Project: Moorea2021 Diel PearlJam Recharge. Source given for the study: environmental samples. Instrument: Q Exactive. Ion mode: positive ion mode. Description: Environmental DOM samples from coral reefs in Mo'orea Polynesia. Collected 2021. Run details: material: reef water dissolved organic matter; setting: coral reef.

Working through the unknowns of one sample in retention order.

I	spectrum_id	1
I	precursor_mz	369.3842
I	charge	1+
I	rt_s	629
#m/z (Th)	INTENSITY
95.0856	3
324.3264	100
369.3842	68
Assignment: [M+H]+ of C23H48N2O; probably Stearamidopropyl dimethylamine, CCCCCCCCCCCCCCCCCC(=O)NCCCN(C)C or a near isomer. Likely class: Fatty Acyls.
Peak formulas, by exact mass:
- 369.3842 C23H49N2O+ (precursor)
- 324.3264 C21H42NO+ loss of C2H7N
Possible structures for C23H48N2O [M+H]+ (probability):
- Stearamidopropyl dimethylamine, CCCCCCCCCCCCCCCCCC(=O)NCCCN(C)C: 81%
- other: 19%

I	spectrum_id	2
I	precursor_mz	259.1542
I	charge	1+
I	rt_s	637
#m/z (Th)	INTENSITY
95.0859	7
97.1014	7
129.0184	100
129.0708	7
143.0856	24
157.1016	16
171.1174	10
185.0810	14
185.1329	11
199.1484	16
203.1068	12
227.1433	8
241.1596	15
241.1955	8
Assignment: C13H23O5+; most likely C13H22O5 as [M+H]+. No structure assigned.
Peak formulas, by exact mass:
- 185.0810 C9H13O4+ loss of C4H10O
- 157.1016 C12H13+ loss of CH10O5
- 143.0856 C11H11+ loss of C2H12O5
- 129.0708 C10H9+ loss of C3H14O5
- 129.0184 C5H5O4+ loss of C8H18O
- 97.1014 C7H13+ loss of C6H10O5
- 95.0859 C7H11+ loss of C6H12O5
Possible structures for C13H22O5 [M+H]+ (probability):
- dibutyl 2-acetylpropanedioate, CCCCOC(=O)C(C(C)=O)C(=O)OCCCC: 12%
- dibutyl 3-oxopentanedioate, CCCCOC(=O)CC(=O)CC(=O)OCCCC: 4%
- other: 84%

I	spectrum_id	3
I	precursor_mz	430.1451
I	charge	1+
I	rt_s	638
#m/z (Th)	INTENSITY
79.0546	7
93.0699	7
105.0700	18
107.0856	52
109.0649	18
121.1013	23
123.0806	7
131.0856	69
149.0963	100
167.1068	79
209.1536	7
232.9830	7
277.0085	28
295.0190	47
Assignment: Small ions: 167.1068 C10H15O2+, 149.0963 C10H13O+, 131.0856 C10H11+, 123.0806 C8H11O+, 121.1013 C9H13+, 109.0649 C7H9O+, 107.0856 C8H11+, 105.0700 C8H9+, 93.0699 C7H9+, 79.0546 C6H7+. Formula candidates: C26H21FNO4+ (score 0.25, explains 83%).

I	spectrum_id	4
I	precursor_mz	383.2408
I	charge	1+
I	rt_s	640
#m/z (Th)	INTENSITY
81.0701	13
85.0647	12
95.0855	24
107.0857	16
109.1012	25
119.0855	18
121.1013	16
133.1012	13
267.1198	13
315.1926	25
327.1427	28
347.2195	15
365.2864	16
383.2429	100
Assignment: C19H36NaO6+; most likely C19H36O6 as [M+Na]+. No structure assigned. This ion alone may not settle the call.
Peak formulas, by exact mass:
- 383.2429 C19H36NaO6+ (precursor)
- 267.1198 C12H20NaO5+ loss of C7H16O
- 133.1012 C10H13+
- 121.1013 C9H13+
- 119.0855 C9H11+
- 109.1012 C8H13+
- 107.0857 C8H11+
- 95.0855 C7H11+
- 85.0647 C5H9O+
- 81.0701 C6H9+

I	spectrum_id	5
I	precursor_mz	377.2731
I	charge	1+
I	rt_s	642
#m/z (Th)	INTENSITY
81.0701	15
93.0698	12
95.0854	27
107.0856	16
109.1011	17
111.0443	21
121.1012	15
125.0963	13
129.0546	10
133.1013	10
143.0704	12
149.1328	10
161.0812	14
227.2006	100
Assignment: Best ion formula, uncertain: C19H38NO6+. The selected precursor is its M+1 isotope peak.

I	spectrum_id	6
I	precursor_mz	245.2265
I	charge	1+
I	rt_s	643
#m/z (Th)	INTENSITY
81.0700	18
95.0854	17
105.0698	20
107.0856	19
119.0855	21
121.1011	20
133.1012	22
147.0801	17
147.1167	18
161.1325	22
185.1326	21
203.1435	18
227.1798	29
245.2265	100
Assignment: Best ion formula, uncertain: C18H29+.
Peak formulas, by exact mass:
- 245.2265 C18H29+ (precursor)
- 161.1325 C12H17+ loss of C6H12
- 147.1167 C11H15+ loss of C7H14
- 133.1012 C10H13+ loss of C8H16
- 121.1011 C9H13+ loss of C9H16
- 119.0855 C9H11+ loss of C9H18
- 107.0856 C8H11+ loss of C10H18
- 105.0698 C8H9+ loss of C10H20
- 95.0854 C7H11+ loss of C11H18
- 81.0700 C6H9+ loss of C12H20

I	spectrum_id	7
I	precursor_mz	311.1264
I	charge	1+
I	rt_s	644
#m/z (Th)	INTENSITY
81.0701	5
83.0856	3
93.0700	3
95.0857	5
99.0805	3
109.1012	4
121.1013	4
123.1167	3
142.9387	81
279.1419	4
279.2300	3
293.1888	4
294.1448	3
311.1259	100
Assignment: Small ions: 109.1012 C8H13+, 95.0857 C7H11+, 81.0701 C6H9+.

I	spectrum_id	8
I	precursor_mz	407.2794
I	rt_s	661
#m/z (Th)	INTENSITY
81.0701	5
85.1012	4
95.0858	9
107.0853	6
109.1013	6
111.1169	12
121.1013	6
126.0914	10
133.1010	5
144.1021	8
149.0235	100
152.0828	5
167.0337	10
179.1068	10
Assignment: C24H39O5+; most likely C24H38O5 as [M+H]+. No structure assigned.
Peak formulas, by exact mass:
- 179.1068 C11H15O2+
- 167.0337 C8H7O4+
- 149.0235 C8H5O3+
- 133.1010 C10H13+
- 121.1013 C9H13+
- 111.1169 C8H15+
- 109.1013 C8H13+
- 107.0853 C8H11+
- 95.0858 C7H11+
- 85.1012 C6H13+
- 81.0701 C6H9+

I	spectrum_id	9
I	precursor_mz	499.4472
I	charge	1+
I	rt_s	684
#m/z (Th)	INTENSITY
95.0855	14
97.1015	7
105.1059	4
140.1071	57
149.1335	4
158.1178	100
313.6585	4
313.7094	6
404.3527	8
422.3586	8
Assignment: Likely the lipid CAR 22:1 (C29H55NO4, [M+NH4]+).
Peak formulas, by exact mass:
- 404.3527 C26H46NO2+ loss of C3H13NO2
- 158.1178 C8H16NO2+
- 140.1071 C8H14NO+
- 97.1015 C7H13+
- 95.0855 C7H11+

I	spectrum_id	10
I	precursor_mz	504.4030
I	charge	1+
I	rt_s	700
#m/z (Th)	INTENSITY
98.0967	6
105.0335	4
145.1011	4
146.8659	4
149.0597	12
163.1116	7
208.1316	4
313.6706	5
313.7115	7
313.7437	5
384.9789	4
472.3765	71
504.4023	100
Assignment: Neutral losses: CH4O to 472.3765. Small ions: 163.1116 C11H15O+, 145.1011 C11H13+, 98.0967 C6H12N+. Formula candidates: C29H55NNaO4+ (score 0.09, explains 67%).

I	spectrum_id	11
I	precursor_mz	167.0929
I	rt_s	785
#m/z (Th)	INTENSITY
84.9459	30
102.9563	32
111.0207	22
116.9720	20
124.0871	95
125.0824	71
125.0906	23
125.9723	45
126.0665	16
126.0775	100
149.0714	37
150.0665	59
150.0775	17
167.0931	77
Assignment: C7H11N4O+; most likely C7H10N4O as [M+H]+. No structure assigned.
